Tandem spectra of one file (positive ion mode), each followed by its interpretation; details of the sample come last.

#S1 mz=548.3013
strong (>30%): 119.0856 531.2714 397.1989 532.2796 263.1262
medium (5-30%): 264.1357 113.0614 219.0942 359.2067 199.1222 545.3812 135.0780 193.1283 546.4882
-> Ion formula probably C34H38N5O2+. (p = 0.59). tR 7.3 min.
Peak formulas, by exact mass: 119.0856 = C9H11+; 199.1222 = C13H15N2+; 264.1357 = C16H16N4+•; 397.1989 = C25H25N4O+; 531.2714 = C34H35N4O2+ loss of NH3; 532.2796 = C34H36N4O2+•

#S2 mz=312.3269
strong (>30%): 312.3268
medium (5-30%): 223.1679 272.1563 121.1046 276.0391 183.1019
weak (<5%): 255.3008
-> Ion formula probably C20H42NO+. This scan alone may not settle the call. tR 8.2 min.

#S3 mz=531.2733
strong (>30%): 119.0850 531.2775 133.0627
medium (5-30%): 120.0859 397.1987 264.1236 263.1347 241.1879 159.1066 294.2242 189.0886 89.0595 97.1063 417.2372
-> Small ions: 119.0850 C9H11+, 89.0595 C4H9O2+. No confident formula. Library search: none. tR 7.3 min.

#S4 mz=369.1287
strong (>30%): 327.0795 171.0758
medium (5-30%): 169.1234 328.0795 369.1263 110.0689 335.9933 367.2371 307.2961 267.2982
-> Small ions: 169.1234 C10H17O2+. Tentative formulas, best first: C16H21N2O8+ (score 0.11, explains 45%). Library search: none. tR 6.6 min.

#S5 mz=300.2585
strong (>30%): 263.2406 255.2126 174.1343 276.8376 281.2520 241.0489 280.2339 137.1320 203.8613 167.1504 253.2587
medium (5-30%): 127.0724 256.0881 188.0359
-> No confident formula. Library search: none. tR 6.5 min.

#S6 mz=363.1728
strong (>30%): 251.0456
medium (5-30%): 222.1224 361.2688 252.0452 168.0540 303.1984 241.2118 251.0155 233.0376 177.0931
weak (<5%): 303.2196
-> Likely 2-Ethylhexyl diphenyl phosphate, CCCCC(CC)COP(=O)(Oc1ccccc1)Oc1ccccc1 or a close isomer (C20H27O4P, [M+H]+). This scan alone may not settle the call. (p = 0.77). tR 6.9 min.
Structure candidates for C20H27O4P [M+H]+, most likely first: 2-Ethylhexyl diphenyl phosphate, CCCCC(CC)COP(=O)(Oc1ccccc1)Oc1ccccc1 0.24; other 0.76
Peak formulas, by exact mass: 233.0376 = C12H10O3P+; 251.0456 = C12H12O4P+

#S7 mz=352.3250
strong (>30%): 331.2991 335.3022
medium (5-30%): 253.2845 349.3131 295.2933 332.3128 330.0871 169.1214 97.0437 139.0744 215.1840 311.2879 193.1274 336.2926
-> No confident formula. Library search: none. tR 7.0 min.

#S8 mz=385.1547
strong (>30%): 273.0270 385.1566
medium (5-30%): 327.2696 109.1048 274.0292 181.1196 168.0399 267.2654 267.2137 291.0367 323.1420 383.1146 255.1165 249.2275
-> Tentatively 2-Ethylhexyl diphenyl phosphate, CCCCC(CC)COP(=O)(Oc1ccccc1)Oc1ccccc1 or a related isomer (C20H27O4P, [M+Na]+). tR 6.9 min.

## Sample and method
Mass spectrometer: maXis
Run details: run type: blank
Dataset: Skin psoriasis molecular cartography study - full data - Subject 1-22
